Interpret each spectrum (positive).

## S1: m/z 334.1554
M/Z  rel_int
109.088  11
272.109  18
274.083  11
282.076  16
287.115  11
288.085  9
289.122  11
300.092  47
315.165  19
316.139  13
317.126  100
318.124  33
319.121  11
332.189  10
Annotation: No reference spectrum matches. Formula: undetermined. Mass differences fit NH3 to 317.126. Elutes at 8.2 min.

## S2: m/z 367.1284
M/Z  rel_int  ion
270.078  2  C15H12NO4+ (loss of C5H7NO)
272.093  4  C15H14NO4+ (loss of C5H5NO)
284.091  7  C16H14NO4+ (loss of C4H5NO)
285.103  8  C19H13N2O+ (loss of CH6O4)
298.071  5  C16H12NO5+ (loss of C4H7N)
303.113  3  C19H15N2O2+ (loss of CH2O2 + H2O)
313.094  14
314.097  4
321.121  3  C19H17N2O3+ (loss of CH2O2)
331.107  33  C20H15N2O3+ (loss of 2 H2O)
332.109  8
349.118  15  C20H17N2O4+ (loss of H2O)
350.120  4
367.129  100  precursor
Annotation: Best ion formula, uncertain: C20H19N2O5+. Elutes at 8.2 min.

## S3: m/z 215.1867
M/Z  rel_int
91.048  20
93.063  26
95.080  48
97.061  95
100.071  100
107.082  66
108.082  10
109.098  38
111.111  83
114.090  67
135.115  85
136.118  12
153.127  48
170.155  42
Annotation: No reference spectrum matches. Formula: undetermined. Elutes at 8.3 min.

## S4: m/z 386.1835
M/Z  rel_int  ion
101.051  2
104.045  1
105.033  2  C7H5O+
122.066  8
123.076  6  C3H11N2O3+
124.070  1
132.041  10  C3H6N3O3+
249.123  2  C13H17N2O3+
342.185  7
349.084  1
368.176  12  C19H22N5O3+ (loss of H2O)
369.191  8
370.112  2
386.183  100  precursor
Annotation: Best ion formula, uncertain: C19H24N5O4+. A better scan would help confirm this. Elutes at 8.3 min.

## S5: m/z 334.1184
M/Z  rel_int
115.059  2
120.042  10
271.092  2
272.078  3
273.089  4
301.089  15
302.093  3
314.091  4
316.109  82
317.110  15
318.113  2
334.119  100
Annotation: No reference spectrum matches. Formula candidates: C16H17FN3O4+ 0.55. The first would be C16H16FN3O4 as [M+H]+. Under C16H17FN3O4+: fragments: 316.109 C16H15FN3O3+, 273.089 C14H13N2O4+. Mass differences fit H2O to 316.109. Elutes at 8.3 min.

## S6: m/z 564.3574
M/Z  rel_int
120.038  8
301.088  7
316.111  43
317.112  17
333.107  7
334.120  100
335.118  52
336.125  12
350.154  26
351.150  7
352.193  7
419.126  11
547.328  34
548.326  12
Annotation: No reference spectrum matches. Formula: undetermined. Mass differences fit NH3 to 547.328. Elutes at 8.3 min.

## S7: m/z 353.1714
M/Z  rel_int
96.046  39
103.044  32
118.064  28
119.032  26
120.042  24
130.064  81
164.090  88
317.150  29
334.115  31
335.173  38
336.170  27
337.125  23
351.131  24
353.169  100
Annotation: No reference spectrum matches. Formula: undetermined. Mass differences fit 2 H2O to 317.150. Small ions: 96.046 C5H6NO+. Elutes at 8.5 min.

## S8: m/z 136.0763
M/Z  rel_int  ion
91.050  43
91.112  3
92.041  21
120.043  100  C7H6NO+ (loss of CH4)
122.063  10
Annotation: The ion is C8H10NO+. A better scan would help confirm this. Elutes at 8.6 min.

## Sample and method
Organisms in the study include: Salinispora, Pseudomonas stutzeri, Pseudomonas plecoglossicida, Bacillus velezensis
Mass spectrometer: micrOTOF-Q II
Preparation in this study: Cultivation in A1 liquid medium, ethyl acetate extraction, LC-MS on micrOTOF-Q II.
Extract: ethyl acetate
Medium: A1 liquid medium
Material: culture extract
Dataset: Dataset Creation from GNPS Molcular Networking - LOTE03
Tags: Marine, Bacteria
Accession: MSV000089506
